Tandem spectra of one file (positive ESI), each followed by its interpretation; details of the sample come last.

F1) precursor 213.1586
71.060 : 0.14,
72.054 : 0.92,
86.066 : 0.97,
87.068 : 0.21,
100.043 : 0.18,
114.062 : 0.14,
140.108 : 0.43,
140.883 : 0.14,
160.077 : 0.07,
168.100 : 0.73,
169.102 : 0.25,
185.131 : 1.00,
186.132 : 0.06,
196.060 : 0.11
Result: Neutral losses: C2H7N to 168.100. Low-mass fragments fit 71.060 C3H7N2+. No formula scored well. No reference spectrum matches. Observed at 78 s.

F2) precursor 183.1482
70.062 : 0.21,
71.067 : 0.09,
72.076 : 0.03,
84.081 : 0.03 C5H10N+ (loss of C5H9NO),
85.038 : 0.04 C3H5N2O+ (loss of C7H14),
86.094 : 0.12,
109.076 : 0.08 C6H9N2+ (loss of C4H10O),
132.076 : 0.04,
137.076 : 0.04,
138.127 : 0.45 C9H16N+ (loss of CH3NO),
139.132 : 0.03,
155.153 : 0.50 C9H19N2+ (loss of CO),
156.058 : 0.08,
158.082 : 0.03,
158.160 : 0.03,
165.103 : 0.05,
166.120 : 0.07,
183.147 : 1.00 C10H19N2O+ (precursor)
Result: Ion C10H19N2O+, likely [M+H]+ of C10H18N2O; structure open. Class: Carboxylic acids and derivatives. This scan alone may not settle the call. (p = 0.82). Observed at 71 s.

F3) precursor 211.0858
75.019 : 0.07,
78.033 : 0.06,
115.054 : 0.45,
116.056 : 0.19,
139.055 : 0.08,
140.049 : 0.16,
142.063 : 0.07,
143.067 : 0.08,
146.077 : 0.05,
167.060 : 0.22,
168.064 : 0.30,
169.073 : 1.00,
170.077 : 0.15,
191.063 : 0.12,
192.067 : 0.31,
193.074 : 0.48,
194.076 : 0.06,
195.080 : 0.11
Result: Composition C13H11N2O+; not identified further. This scan alone may not settle the call. Some main peaks are unassigned, so the spectrum may be mixed. Observed at 117 s.

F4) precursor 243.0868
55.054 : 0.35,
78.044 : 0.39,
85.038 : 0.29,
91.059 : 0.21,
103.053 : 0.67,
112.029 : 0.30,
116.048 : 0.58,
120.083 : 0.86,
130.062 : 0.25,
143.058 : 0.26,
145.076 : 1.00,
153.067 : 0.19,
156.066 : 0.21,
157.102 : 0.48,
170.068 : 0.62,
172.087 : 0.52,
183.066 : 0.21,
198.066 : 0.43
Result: Tentatively lumichrome, Cc1cc2nc3[nH]c(=O)[nH]c(=O)c3nc2cc1C (C12H10N4O2, [M+H]+). Observed at 81 s.

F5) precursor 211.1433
70.067 : 1.00 C4H8N+,
71.070 : 0.09,
85.041 : 0.05,
100.075 : 0.10 C5H10NO+,
105.072 : 0.09,
106.064 : 0.08 C7H8N+,
115.052 : 0.08 C9H7+ (loss of C2H12N2O2),
128.063 : 0.11,
135.090 : 0.06 C8H11N2+ (loss of C3H8O2),
137.071 : 0.06 C7H9N2O+ (loss of C4H10O),
138.130 : 0.09,
153.108 : 0.06,
154.076 : 0.06,
155.072 : 0.11,
170.084 : 0.10,
171.101 : 0.07,
172.097 : 0.06,
185.103 : 0.05
Result: Tentatively Cyclo(proline-leucine), CC(C)CC1NC(=O)C2CCCN2C1=O or a related isomer (C11H18N2O2, [M+H]+). Class: Carboxylic acids and derivatives. (p = 0.57). Observed at 75 s.
Possible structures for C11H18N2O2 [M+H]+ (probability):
Cyclo(proline-leucine), CC(C)CC1NC(=O)C2CCCN2C1=O: 0.57
none of these: 0.43

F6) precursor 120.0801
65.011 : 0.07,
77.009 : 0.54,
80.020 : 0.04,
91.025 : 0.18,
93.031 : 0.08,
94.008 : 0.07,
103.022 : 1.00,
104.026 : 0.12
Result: Best ion formula, uncertain: C8H10N+. Some main peaks are unassigned, so the spectrum may be mixed. Observed at 89 s.

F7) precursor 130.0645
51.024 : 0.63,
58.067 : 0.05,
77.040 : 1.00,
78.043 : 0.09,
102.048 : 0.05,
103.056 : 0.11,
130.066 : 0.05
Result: Composition C9H8N+; not identified further. This scan alone may not settle the call. Some main peaks are unassigned, so the spectrum may be mixed. Observed at 76 s.

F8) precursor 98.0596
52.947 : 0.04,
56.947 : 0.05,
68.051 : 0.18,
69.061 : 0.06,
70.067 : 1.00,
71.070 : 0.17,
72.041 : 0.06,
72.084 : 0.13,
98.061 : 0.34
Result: Composition C5H8NO+; not identified further. This scan alone may not settle the call. Observed at 74 s.

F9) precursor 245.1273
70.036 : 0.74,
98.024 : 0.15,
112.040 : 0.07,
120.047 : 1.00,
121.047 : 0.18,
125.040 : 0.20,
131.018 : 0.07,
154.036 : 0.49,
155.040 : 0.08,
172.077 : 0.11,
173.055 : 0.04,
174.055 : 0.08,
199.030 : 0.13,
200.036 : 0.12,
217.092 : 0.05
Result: Best ion formula, uncertain: C14H17N2O2+. This scan alone may not settle the call. Some main peaks are unassigned, so the spectrum may be mixed. Observed at 78 s.

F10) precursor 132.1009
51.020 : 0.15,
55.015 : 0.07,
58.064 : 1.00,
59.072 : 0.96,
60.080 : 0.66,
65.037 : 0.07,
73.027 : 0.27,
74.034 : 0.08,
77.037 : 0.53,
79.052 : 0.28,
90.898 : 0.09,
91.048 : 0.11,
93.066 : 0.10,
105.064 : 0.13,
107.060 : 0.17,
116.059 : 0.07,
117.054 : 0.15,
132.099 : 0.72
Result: Neutral losses: C3H9N to 73.027. Low-mass fragments fit 73.027 C3H5O2+, 60.080 C3H10N+, 58.064 C3H8N+. Candidate ion formulas, none certain: C6H14NO2+, score 0.33. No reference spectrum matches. Observed at 97 s.

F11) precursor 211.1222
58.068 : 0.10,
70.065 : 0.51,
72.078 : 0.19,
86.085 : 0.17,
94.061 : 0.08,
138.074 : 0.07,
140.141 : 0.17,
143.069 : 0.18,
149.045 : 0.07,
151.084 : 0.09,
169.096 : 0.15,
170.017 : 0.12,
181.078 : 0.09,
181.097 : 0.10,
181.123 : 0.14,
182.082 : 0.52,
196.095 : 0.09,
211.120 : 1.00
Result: Tentatively 3-Amino-9-ethylcarbazole, CCn1c2ccccc2c2cc(N)ccc21 (C14H14N2, [M+H]+). Observed at 81 s.

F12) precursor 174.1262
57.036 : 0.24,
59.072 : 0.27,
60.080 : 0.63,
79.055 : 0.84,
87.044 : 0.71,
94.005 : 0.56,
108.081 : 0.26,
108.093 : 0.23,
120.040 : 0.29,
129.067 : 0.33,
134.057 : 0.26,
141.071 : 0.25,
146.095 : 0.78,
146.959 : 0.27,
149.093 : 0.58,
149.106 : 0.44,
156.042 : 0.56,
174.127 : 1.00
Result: Best ion formula, uncertain: C12H16N+. This scan alone may not settle the call. Some main peaks are unassigned, so the spectrum may be mixed. Observed at 103 s.

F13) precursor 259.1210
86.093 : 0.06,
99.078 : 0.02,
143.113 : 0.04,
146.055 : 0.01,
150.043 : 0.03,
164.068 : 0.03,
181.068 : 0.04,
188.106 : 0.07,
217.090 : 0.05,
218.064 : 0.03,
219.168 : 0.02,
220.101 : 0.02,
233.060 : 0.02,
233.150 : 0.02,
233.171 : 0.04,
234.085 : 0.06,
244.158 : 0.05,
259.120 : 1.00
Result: Composition C18H15N2+; not identified further. This scan alone may not settle the call. Observed at 93 s.

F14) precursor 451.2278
72.046 : 0.08,
73.062 : 0.07,
99.043 : 0.07 C5H7O2+,
109.024 : 0.06,
169.051 : 0.07,
175.068 : 0.13,
183.064 : 0.23 C9H11O4+,
194.119 : 0.07,
280.109 : 0.07,
317.148 : 0.06,
334.189 : 0.06,
338.125 : 0.06,
349.159 : 0.06 C17H26NaO6+,
353.168 : 0.06,
366.158 : 0.12,
395.164 : 0.88 C18H28NaO8+ (loss of C4H8),
396.167 : 0.17,
451.230 : 1.00 C22H36NaO8+ (precursor)
Result: Ion C22H36NaO8+, likely [M+Na]+ of C22H36O8; structure open. This ion alone may not settle the call. (p = 0.85). Observed at 109 s.

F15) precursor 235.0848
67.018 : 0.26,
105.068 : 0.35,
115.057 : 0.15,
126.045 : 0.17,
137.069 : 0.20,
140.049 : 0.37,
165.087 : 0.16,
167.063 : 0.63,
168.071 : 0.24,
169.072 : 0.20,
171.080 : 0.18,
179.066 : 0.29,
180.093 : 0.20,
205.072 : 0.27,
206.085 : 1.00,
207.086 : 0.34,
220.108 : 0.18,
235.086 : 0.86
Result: Best ion formula, uncertain: C15H11N2O+. Some main peaks are unassigned, so the spectrum may be mixed. Observed at 102 s.

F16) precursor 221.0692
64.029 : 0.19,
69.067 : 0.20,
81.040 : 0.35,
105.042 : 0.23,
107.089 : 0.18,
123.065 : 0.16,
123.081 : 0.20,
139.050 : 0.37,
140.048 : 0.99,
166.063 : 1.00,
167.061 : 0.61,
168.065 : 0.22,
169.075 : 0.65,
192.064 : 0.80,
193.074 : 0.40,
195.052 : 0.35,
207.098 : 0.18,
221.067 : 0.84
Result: Neutral losses: CO to 193.074. Candidate ion formulas, none certain: C9H14KN2O2+, score 0.16. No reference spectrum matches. Observed at 95 s.

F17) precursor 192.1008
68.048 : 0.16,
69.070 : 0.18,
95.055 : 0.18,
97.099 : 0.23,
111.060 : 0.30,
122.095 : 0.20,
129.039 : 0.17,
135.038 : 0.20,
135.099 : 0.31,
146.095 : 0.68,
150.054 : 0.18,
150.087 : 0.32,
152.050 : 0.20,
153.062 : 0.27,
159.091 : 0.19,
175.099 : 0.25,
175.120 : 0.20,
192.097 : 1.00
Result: Neutral losses: C3H6 to 150.054, CH2O2 to 146.095. Low-mass fragments fit 97.099 C7H13+, 69.070 C5H9+. No formula scored well. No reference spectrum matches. Observed at 84 s.

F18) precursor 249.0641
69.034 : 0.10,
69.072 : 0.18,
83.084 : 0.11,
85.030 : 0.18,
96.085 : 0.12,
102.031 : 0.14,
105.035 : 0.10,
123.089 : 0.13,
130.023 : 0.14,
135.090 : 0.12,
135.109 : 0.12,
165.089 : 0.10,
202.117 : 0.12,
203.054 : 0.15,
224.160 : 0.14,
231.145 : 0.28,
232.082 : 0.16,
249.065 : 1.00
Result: Best ion formula, uncertain: C15H9N2O2+. This scan alone may not settle the call. Some main peaks are unassigned, so the spectrum may be mixed. Observed at 115 s.

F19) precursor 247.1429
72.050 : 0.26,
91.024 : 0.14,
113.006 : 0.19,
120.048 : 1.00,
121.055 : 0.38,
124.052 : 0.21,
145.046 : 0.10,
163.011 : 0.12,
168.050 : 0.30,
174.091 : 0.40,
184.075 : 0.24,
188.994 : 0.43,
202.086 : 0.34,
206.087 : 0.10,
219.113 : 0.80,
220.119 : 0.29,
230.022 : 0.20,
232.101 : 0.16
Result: Best ion formula, uncertain: C14H19N2O2+. This scan alone may not settle the call. Observed at 82 s.

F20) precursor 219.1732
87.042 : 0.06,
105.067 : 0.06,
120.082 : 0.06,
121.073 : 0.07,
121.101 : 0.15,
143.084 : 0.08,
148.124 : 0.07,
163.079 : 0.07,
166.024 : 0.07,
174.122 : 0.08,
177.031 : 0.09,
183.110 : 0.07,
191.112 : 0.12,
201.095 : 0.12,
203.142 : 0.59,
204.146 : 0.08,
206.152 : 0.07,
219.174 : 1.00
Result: Best ion formula, uncertain: C15H23O+. Observed at 107 s.

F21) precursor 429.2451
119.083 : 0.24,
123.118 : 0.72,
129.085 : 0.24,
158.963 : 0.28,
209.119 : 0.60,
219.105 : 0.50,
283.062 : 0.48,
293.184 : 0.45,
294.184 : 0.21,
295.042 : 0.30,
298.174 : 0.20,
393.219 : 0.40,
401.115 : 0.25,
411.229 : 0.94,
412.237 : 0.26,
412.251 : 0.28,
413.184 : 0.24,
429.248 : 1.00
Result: Composition C22H37O8+; not identified further. This scan alone may not settle the call. Observed at 111 s.

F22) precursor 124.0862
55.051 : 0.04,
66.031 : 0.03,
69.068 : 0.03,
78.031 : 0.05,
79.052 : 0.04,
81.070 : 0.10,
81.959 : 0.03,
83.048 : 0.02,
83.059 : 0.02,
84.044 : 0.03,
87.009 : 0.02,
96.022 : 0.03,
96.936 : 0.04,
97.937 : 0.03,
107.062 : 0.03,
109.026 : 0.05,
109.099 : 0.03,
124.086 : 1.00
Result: Ion C6H10N3+, likely [M+H]+ of C6H9N3; structure open. Observed at 114 s.

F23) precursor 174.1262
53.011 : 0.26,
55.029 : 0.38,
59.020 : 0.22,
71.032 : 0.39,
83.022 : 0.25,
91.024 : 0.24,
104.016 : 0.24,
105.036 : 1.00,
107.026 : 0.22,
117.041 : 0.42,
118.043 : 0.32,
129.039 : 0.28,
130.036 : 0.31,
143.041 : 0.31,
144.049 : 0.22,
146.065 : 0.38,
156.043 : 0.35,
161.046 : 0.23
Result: Best ion formula, uncertain: C12H16N+. This scan alone may not settle the call. Some main peaks are unassigned, so the spectrum may be mixed. Observed at 83 s.

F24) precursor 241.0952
55.052 : 0.10,
67.052 : 0.10,
77.036 : 0.18,
84.080 : 0.11,
91.040 : 0.09,
91.051 : 0.17 C2H7N2O2+,
102.045 : 0.11,
115.053 : 0.12 C9H7+,
140.050 : 0.33 C10H6N+,
153.067 : 0.10 C7H9N2O2+ (loss of C7H4),
155.067 : 0.10,
167.060 : 1.00 C11H7N2+ (loss of C3H6O2),
169.076 : 0.21 C11H9N2+ (loss of C3H4O2),
170.077 : 0.12,
193.077 : 0.25 C13H9N2+ (loss of CH4O2),
206.087 : 0.11,
211.084 : 0.11,
228.096 : 0.09
Result: Best ion formula, uncertain: C14H13N2O2+. (p = 0.55). Observed at 99 s.
Possible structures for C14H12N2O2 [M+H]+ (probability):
CCOC(=O)c1cc2c(cn1)[nH]c1ccccc12: 0.47
none of these: 0.53

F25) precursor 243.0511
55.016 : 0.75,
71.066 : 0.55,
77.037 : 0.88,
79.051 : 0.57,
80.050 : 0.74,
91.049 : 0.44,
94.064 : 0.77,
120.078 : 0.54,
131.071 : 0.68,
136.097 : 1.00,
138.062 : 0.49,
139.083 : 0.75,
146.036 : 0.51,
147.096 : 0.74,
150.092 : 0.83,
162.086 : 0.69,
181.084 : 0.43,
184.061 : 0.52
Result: Best ion formula, uncertain: C14H8N2NaO+. This ion alone may not settle the call. Some main peaks are unassigned, so the spectrum may be mixed. Observed at 95 s.

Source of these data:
Sample origin: Antarctic bacteria
MS platform: Agilent QTOF
Study: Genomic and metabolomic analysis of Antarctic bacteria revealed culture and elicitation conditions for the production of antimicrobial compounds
Tags: Metabolome, Antarctic, Bacteria
